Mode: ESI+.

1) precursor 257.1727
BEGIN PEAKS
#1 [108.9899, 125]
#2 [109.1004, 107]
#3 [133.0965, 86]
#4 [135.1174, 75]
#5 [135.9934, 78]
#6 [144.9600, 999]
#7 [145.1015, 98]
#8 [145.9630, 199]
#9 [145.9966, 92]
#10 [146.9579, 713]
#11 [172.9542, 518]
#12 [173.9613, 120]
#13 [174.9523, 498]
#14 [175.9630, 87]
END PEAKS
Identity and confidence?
By mass alone: 109.1004 C8H13+. Elutes at 1990 s.

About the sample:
Listed for the study as a whole: rat, mouse
MS platform: 6530 QTOF/MS
Preparation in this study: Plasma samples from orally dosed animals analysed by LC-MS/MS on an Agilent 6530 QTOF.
Material: plasma
Dataset: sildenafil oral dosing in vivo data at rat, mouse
Keywords: sildenafil, in vivo, oral dosing, rat, mouse
